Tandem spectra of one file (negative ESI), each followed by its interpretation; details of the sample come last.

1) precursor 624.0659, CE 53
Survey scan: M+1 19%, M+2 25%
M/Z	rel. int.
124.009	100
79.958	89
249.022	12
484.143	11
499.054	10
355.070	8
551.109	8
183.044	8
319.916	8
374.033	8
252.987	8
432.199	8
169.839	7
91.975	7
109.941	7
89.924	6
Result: Ranked ion formulas (unconfirmed): C17H28N3O16P2S-, score 0.36. It comes off at 11.2 min.

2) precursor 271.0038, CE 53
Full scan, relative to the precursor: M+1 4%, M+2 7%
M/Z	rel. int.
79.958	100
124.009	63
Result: Ion formula probably C12H8NaO4S-. Another ion of the same compound would help confirm this. Confidence 0.86. It comes off at 11.1 min.

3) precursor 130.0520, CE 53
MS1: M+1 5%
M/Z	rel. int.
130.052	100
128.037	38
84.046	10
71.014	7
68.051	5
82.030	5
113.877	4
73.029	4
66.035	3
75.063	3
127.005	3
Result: Neutral losses: CH2O2 to 84.046. It comes off at 11.1 min.

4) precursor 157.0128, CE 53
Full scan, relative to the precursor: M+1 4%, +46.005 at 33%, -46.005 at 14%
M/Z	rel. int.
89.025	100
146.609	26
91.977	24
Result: Ion formula probably C5H2N4NaO-. Another ion of the same compound would help confirm this. Some main peaks are unassigned, so the spectrum may be mixed. It comes off at 11.0 min.

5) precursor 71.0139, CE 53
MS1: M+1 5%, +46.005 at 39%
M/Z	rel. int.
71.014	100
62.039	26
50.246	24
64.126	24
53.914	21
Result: Ion formula probably C3H3O2-. Possibly formed in the source. It comes off at 11.1 min.

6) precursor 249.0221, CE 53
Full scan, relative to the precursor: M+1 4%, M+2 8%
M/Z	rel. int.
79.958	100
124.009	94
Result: The ion is C4H13N2O6S2-. Confidence 0.95. It comes off at 11.1 min.
Annotated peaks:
  124.009 C2H6NO3S- loss of C2H7NO3S

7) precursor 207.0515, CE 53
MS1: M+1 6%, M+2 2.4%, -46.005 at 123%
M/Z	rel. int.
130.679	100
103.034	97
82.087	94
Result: Ion formula probably C7H11O7-. This scan alone may not settle the call. Some main peaks are unassigned, so the spectrum may be mixed. It comes off at 11.1 min.

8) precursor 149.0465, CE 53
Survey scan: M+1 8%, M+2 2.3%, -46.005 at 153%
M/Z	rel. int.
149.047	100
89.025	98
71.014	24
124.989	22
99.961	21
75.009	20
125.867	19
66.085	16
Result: Neutral losses: C2H4O2 to 89.025. It comes off at 11.1 min.

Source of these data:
Species: Rattus norvegicus
Acquired on: Thermo Q Exactive Orbitrap
Sample metadata: material: serum; health: chronic social isolation (depression model); treatment: vehicle (saline); time: 3 weeks treatment; chromatography: HILIC; SeQuant ZIC-HILIC (150 x 2.1mm,5um); group: Chronic social isolation
Dataset: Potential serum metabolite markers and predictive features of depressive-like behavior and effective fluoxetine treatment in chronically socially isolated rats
